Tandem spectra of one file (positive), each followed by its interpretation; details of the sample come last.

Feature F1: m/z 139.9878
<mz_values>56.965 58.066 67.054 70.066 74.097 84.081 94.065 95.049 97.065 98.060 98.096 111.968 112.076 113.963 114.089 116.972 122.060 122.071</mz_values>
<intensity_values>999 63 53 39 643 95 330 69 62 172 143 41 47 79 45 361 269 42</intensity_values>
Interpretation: Likely inorganic or metal-containing ion. This scan alone may not settle the call. Observed at 8.1 min.

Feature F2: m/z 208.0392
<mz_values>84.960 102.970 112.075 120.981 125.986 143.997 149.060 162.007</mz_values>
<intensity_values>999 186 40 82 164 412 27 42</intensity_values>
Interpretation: Probably not a sample metabolite as such: calcium adduct ion, CaC7H10N3O2+. Observed at 8.0 min.

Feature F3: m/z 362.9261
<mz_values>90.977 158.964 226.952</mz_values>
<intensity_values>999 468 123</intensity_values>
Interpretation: Probably not a sample metabolite as such: salt cluster ion, C5H5O10Na6+. Observed at 8.1 min.

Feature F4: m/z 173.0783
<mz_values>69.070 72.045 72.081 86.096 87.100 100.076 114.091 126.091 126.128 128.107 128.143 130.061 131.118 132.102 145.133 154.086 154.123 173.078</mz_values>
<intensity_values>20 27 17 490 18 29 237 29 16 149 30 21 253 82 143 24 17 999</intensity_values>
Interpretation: Formula: undetermined. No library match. Observed at 8.1 min.

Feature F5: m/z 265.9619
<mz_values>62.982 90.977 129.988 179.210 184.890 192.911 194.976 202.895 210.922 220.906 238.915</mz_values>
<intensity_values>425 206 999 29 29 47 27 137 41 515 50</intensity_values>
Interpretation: Likely inorganic or metal-containing ion. Observed at 8.1 min.

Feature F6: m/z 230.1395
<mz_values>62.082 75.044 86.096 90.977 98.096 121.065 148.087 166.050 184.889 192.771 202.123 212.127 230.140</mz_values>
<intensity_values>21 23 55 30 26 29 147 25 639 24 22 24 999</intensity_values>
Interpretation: Tentative composition C11H20NO4+. This spectrum alone may not be enough to confirm it. Observed at 8.2 min.

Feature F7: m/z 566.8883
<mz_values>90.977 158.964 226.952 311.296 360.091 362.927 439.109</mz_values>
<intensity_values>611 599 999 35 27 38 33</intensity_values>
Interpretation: Likely inorganic or metal-containing ion. Observed at 8.3 min.

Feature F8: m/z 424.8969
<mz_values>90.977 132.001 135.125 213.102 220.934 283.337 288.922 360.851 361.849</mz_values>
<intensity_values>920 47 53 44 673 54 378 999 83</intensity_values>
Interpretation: Likely inorganic or metal-containing ion. Observed at 8.2 min.

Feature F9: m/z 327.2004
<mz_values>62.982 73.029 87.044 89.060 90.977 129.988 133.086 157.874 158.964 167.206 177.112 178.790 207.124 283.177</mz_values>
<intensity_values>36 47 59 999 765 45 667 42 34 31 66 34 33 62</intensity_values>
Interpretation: [M+H]+ of C14H30O8; probably heptaethylene glycol, OCCOCCOCCOCCOCCOCCOCCO or a near isomer. Class: Organooxygen compounds. Observed at 8.1 min.
Peak formulas, by exact mass: 73.029 = C3H5O2+ | 87.044 = C4H7O2+ | 89.060 = C4H9O2+ | 133.086 = C6H13O3+ (C8H18O5 lost) | 177.112 = C8H17O4+ (C6H14O4 lost)
Ranked candidates for C14H30O8 [M+H]+: heptaethylene glycol, OCCOCCOCCOCCOCCOCCOCCO: 0.43 | other: 0.57

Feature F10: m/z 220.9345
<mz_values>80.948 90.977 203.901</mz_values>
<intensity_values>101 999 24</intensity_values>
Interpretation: Likely inorganic or metal-containing ion. Observed at 8.2 min.

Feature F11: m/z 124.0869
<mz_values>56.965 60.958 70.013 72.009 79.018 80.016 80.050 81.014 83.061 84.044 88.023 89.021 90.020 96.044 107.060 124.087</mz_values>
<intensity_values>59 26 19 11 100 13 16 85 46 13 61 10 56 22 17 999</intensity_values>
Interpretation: Tentative composition C6H10N3+. Observed at 8.2 min.

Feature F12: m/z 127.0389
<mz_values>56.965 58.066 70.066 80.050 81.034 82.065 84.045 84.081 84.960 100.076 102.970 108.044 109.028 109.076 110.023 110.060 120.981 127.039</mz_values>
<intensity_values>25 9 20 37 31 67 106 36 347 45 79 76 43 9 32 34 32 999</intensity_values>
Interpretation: Losses from the precursor: H2O to 109.028. Low-mass fragments fit 109.028 C6H5O2+, 81.034 C5H5O+. Formula: undetermined. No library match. Observed at 8.2 min.

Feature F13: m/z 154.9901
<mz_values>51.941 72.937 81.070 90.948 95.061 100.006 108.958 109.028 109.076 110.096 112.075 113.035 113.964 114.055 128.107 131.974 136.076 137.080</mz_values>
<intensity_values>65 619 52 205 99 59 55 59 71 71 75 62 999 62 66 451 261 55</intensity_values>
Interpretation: Probably not a sample metabolite as such: iron adduct ion, FeC4H7N2O+. Observed at 8.2 min.

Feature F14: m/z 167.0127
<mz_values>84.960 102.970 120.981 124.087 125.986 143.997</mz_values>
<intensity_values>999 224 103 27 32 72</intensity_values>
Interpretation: Likely inorganic or metal-containing ion. Observed at 8.1 min.

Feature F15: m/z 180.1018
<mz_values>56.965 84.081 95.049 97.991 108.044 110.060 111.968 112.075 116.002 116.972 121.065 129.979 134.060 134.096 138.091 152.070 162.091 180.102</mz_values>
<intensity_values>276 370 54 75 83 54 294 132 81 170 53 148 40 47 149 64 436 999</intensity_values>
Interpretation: Likely formula C10H13NO2 ([M+H]+, ion C10H14NO2+). Observed at 8.2 min.
Peak formulas, by exact mass: 84.081 = C5H10N+ (C5H4O2 lost) | 95.049 = C6H7O+ (C4H7NO lost) | 108.044 = C6H6NO+ (C4H8O lost) | 110.060 = C6H8NO+ (C4H6O lost) | 112.075 = C6H10NO+ (C4H4O lost) | 121.065 = C8H9O+ (C2H5NO lost) | 134.060 = C8H8NO+ (C2H6O lost) | 134.096 = C9H12N+ (CH2O2 lost) | 138.091 = C8H12NO+ (C2H2O lost) | 152.070 = C8H10NO2+ (C2H4 lost) | 162.091 = C10H12NO+ (H2O lost) | 180.102 = precursor
Ranked candidates for C10H13NO2 [M+H]+: phenacetin, CCOc1ccc(NC(C)=O)cc1: 0.20 | other: 0.80

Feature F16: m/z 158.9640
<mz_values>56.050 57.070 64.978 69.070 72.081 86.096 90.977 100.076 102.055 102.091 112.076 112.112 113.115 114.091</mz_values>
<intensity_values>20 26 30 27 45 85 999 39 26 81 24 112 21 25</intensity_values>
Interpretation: Formula: undetermined. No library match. Observed at 8.1 min.

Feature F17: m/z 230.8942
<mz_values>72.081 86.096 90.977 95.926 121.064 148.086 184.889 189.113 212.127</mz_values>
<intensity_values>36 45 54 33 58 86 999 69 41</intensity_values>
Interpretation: Losses from the precursor: CH2O2 to 184.889. Formula: undetermined. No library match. Observed at 8.4 min.

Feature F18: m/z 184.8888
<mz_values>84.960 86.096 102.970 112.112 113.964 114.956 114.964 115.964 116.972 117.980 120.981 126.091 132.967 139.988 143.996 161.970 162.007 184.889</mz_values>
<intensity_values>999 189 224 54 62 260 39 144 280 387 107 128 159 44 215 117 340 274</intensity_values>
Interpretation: Formula: undetermined. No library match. Observed at 8.0 min.

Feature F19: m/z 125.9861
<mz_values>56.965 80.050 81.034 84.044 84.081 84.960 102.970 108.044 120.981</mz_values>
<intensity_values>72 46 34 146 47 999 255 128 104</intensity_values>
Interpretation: Probably not a sample metabolite as such: calcium adduct ion, CaC3H4NO2+. Observed at 8.0 min.

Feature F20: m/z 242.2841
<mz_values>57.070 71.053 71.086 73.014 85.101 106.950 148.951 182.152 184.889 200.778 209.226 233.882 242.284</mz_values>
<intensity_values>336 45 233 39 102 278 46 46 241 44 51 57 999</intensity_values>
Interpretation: Composition C16H36N+; not identified further. Observed at 8.0 min.

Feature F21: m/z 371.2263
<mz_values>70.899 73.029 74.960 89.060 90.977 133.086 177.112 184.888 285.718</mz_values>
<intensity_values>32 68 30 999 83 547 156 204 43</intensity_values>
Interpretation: [M+H]+ of C16H34O9, probably Octaethylene glycol, OCCOCCOCCOCCOCCOCCOCCOCCO. Class: Organooxygen compounds. Observed at 8.1 min.
Peak formulas, by exact mass: 73.029 = C3H5O2+ | 89.060 = C4H9O2+ | 133.086 = C6H13O3+ | 177.112 = C8H17O4+ (C8H18O5 lost)
Ranked candidates for C16H34O9 [M+H]+: Octaethylene glycol, OCCOCCOCCOCCOCCOCCOCCOCCO: 0.89 | other: 0.11

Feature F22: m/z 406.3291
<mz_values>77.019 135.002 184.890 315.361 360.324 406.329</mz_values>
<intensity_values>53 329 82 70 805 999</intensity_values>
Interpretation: Tentative composition C23H45NNaO3+. Observed at 8.2 min.
Peak formulas, by exact mass: 360.324 = C22H43NNaO+ (CH2O2 lost) | 406.329 = precursor
Ranked candidates for C23H45NO3 [M+Na]+: 11-(dodecanoylamino)undecanoic acid, CCCCCCCCCCCC(=O)NCCCCCCCCCCC(=O)O: 0.11 | Serinolamide A, CCCCCCCCCCCCCC=CCCC(=O)N(C)C(CO)COC: 0.04 | other: 0.85

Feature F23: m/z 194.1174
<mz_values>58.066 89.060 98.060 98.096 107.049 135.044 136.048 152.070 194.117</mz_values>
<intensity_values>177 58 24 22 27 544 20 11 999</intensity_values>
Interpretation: Tentatively (4-carboxyphenyl)methyl-trimethylazanium, C[N+](C)(C)Cc1ccc(C(=O)O)cc1 (C11H16NO2, [M]+). Observed at 8.0 min.
Peak formulas, by exact mass: 58.066 = C3H8N+ (C8H8O2 lost) | 98.060 = C5H8NO+ (C6H8O lost) | 98.096 = C6H12N+ (C5H4O2 lost) | 107.049 = C7H7O+ (C4H9NO lost) | 135.044 = C8H7O2+ (C3H9N lost) | 194.117 = precursor
Ranked candidates for C11H16NO2 [M]+: (4-carboxyphenyl)methyl-trimethylazanium, C[N+](C)(C)Cc1ccc(C(=O)O)cc1: 0.57 | (3-carboxyphenyl)methyl-trimethylazanium, C[N+](C)(C)Cc1cccc(C(=O)O)c1: 0.06 | other: 0.37

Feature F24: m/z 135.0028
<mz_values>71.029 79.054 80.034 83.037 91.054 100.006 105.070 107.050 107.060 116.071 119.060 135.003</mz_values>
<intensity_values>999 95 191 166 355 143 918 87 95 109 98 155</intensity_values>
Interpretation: Likely inorganic or metal-containing ion. This scan alone may not settle the call. Observed at 8.1 min.

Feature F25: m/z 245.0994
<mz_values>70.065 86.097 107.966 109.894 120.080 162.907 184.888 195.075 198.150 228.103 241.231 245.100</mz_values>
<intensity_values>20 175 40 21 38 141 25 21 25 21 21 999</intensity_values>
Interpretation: Low-mass fragments fit 120.080 C8H10N+, 86.097 C5H12N+, 70.065 C4H8N+. Commonly read as 120.080 (phenylalanine immonium), 86.097 (leucine or isoleucine immonium), though other structures fit. Formula: undetermined. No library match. Observed at 8.1 min.

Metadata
MS platform: Q Exactive
Study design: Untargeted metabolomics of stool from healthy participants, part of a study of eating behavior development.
Method: C18 RP-UHPLC, Q Exactive, positive mode
Run type: blank
Dataset: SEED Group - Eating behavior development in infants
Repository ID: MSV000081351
